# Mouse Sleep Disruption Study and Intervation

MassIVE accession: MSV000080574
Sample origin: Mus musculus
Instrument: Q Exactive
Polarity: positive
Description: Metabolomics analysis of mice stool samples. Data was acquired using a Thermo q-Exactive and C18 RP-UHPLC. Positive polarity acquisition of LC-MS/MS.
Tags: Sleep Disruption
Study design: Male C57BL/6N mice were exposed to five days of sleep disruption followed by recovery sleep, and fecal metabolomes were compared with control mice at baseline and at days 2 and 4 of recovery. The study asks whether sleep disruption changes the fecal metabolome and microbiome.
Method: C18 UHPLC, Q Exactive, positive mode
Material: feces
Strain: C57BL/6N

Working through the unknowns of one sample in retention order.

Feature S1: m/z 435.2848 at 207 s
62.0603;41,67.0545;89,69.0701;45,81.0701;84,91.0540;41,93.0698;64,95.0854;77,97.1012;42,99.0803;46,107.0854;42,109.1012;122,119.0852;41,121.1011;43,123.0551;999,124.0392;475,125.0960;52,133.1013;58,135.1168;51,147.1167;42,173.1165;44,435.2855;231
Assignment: Tentative composition C24H39N2O5+. A better scan would help confirm this.

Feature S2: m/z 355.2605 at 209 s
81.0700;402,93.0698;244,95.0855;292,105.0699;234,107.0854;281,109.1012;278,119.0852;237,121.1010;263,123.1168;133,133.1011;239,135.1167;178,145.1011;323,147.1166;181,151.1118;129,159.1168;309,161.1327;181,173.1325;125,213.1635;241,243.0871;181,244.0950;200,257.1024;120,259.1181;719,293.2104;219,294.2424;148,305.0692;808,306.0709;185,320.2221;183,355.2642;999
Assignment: Tentative composition C24H35O2+.

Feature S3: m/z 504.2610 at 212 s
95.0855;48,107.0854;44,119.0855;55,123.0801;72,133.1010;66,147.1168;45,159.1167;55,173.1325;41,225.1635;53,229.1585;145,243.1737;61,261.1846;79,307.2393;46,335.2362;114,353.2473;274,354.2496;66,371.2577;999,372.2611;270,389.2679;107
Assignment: Composition C24H42NO8S+; not identified further. Much of the strong signal is not assigned to this ion.

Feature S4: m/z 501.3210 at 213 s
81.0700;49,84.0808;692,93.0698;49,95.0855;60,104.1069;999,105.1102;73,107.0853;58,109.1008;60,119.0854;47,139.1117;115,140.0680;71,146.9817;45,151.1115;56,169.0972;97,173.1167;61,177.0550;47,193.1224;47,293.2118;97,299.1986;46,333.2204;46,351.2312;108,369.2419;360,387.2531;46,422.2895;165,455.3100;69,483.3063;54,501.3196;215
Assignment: Fragments with one fitting formula: 139.1117 C9H15O+, 109.1008 C8H13+, 107.0853 C8H11+, 104.1069 C5H14NO+, 95.0855 C7H11+, 84.0808 C5H10N+. Commonly read as 104.1069 (choline), 84.0808 (lysine or pipecolate immonium), though other structures fit.

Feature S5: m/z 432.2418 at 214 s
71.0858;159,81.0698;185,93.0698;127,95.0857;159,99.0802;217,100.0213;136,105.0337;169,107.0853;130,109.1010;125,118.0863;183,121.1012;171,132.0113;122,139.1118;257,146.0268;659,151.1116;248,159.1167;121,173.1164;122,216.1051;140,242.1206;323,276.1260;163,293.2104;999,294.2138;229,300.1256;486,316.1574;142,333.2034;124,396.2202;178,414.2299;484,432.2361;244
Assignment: Precursor loses H2O to 414.2299, 2 H2O to 396.2202. Tentative composition C21H38NO6S+. A better scan would help confirm this.

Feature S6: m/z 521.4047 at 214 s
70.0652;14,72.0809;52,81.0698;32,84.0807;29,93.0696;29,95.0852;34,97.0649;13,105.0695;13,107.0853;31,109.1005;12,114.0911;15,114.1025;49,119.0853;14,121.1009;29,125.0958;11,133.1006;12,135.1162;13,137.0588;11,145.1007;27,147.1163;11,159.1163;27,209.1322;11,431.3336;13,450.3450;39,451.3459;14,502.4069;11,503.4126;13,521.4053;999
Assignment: Main product ions: 114.1025 C5H12N3+, 95.0852 C7H11+, 81.0698 C6H9+, 72.0809 C4H10N+. Tentative composition C29H53N4O4+.

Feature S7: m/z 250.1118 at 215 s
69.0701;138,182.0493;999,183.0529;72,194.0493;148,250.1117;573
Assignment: Precursor loses C4H8 to 194.0493, C5H8 to 182.0493. Peaks explained: 194.0493 C7H8N5S+, 182.0493 C6H8N5S+, 69.0701 C5H9+. Tentatively N-(3-methylbut-2-enyl)-2-methylsulfanyl-7H-purin-6-amine, CSc1nc(NCC=C(C)C)c2[nH]cnc2n1 (C11H15N5S, [M+H]+).
Ranked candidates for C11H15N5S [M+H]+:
  N-(3-methylbut-2-enyl)-2-methylsulfanyl-7H-purin-6-amine, CSc1nc(NCC=C(C)C)c2[nH]cnc2n1, p=62%
  other, p=38%

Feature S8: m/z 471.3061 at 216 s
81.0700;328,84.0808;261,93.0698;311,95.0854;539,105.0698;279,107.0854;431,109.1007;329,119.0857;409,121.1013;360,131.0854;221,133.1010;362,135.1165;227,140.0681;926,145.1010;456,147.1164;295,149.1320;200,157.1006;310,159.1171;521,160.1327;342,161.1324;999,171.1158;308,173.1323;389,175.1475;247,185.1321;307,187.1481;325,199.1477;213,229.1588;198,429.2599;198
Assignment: Precursor loses C3H6 to 429.2599. Tentative composition C24H43N2O7+. Another ion of the same compound would help confirm this.

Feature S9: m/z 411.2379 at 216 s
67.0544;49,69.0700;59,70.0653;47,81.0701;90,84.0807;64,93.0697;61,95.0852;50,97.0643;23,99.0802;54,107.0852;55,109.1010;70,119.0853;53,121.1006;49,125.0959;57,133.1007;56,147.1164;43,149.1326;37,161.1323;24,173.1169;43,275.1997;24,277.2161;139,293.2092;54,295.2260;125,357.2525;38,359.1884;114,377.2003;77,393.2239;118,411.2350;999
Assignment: Fragments with one fitting formula: 133.1007 C10H13+, 119.0853 C9H11+, 109.1010 C8H13+, 107.0852 C8H11+, 93.0697 C7H9+, 84.0807 C5H10N+, 81.0701 C6H9+, 69.0700 C5H9+. Commonly read as 84.0807 (lysine or pipecolate immonium), though other structures fit.

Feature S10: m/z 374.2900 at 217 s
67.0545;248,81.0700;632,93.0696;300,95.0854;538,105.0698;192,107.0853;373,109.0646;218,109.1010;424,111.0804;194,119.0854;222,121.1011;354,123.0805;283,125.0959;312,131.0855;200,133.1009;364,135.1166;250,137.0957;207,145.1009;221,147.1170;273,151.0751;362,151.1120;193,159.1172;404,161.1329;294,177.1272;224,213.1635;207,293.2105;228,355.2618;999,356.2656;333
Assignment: Tentative composition C20H40NO5+. A better scan would help confirm this.

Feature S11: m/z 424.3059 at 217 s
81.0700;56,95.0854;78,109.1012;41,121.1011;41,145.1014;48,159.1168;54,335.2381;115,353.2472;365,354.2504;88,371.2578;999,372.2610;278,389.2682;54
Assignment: Main product ions: 371.2578 C24H35O3+, 353.2472 C24H33O2+, 335.2381 C24H31O+. [M+NH4]+ of C24H38O5; probably 3-Dehydrocholic acid, CC(CCC(=O)O)C1CCC2C3C(O)CC4CC(=O)CCC4(C)C3CC(O)C12C or a near isomer.
Ranked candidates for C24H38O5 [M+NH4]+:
  3-Dehydrocholic acid, CC(CCC(=O)O)C1CCC2C3C(O)CC4CC(=O)CCC4(C)C3CC(O)C12C, p=38%
  other, p=62%

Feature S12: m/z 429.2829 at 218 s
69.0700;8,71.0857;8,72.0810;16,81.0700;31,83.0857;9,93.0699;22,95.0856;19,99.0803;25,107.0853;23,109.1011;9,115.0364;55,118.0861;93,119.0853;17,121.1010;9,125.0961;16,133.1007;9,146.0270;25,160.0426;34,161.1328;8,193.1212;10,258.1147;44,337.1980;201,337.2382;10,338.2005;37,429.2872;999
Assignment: Fragments with one fitting formula: 125.0961 C8H13O+, 119.0853 C9H11+, 118.0861 C5H12NO2+, 107.0853 C8H11+, 95.0856 C7H11+, 93.0699 C7H9+, 81.0700 C6H9+, 72.0810 C4H10N+.

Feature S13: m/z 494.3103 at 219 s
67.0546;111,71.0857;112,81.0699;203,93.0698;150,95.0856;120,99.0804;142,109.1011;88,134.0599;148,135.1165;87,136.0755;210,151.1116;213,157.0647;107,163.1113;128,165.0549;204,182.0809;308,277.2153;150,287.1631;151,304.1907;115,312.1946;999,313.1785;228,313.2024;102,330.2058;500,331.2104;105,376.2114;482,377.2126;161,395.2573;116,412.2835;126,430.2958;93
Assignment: Fragment formulas: 376.2114 C21H30NO5+, 330.2058 C20H28NO3+. Likely formula C27H43NO7 ([M+H]+, ion C27H44NO7+).

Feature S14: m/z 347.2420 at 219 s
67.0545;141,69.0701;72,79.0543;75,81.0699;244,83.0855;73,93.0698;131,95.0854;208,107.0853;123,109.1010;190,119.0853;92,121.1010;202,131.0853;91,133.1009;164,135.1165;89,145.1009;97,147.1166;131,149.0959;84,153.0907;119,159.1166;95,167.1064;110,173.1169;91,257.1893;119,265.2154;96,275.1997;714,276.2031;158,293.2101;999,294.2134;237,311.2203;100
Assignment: Precursor loses 2 H2O to 311.2203, 3 H2O to 293.2101. Main product ions: 293.2101 C18H29O3+, 275.1997 C18H27O2+, 81.0699 C6H9+. Likely formula C18H34O6 ([M+H]+, ion C18H35O6+). Likely class: Fatty Acyls.
Ranked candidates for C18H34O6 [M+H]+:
  Phloionic acid, O=C(O)CCCCCCCC(O)C(O)CCCCCCCC(=O)O, p=30%
  other, p=70%

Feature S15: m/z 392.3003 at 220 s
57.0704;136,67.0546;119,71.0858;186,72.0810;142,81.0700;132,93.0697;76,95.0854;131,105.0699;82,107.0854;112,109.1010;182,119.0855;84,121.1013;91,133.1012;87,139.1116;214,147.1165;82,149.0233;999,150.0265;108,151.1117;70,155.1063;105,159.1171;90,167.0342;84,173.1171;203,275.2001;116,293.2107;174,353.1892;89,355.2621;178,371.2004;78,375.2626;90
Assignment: Fragments with one fitting formula: 109.1010 C8H13+, 107.0854 C8H11+, 95.0854 C7H11+, 81.0700 C6H9+, 72.0810 C4H10N+, 71.0858 C5H11+, 67.0546 C5H7+, 57.0704 C4H9+.

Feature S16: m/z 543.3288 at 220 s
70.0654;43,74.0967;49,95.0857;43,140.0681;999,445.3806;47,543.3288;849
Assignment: Composition C30H48NaO7+; not identified further. Another ion of the same compound would help confirm this. Much of the strong signal is not assigned to this ion.

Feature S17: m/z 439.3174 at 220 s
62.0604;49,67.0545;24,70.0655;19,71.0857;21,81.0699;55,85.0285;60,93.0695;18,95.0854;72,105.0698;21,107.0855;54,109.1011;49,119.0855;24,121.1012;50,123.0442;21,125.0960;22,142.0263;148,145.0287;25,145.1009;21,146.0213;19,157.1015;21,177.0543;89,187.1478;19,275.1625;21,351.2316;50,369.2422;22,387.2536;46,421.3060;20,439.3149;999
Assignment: Precursor loses H2O to 421.3060. Fragments with one fitting formula: 119.0855 C9H11+, 109.1011 C8H13+, 107.0855 C8H11+, 95.0854 C7H11+, 85.0285 C4H5O2+, 81.0699 C6H9+, 67.0545 C5H7+, 62.0604 C2H8NO+.

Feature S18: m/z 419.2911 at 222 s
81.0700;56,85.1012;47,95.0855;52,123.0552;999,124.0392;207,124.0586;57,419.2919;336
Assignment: Tentative composition C27H40NaO2+. Another ion of the same compound would help confirm this. Much of the strong signal is not assigned to this ion.

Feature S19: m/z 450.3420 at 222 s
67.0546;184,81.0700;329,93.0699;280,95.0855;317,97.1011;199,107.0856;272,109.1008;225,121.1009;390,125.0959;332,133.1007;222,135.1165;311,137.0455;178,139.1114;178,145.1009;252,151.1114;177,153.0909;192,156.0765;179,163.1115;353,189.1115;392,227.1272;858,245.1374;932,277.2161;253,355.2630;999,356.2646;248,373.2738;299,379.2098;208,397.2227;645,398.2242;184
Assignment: Fragments with one fitting formula: 145.1009 C11H13+, 135.1165 C10H15+, 133.1007 C10H13+, 109.1008 C8H13+, 107.0856 C8H11+, 95.0855 C7H11+, 93.0699 C7H9+, 81.0700 C6H9+.
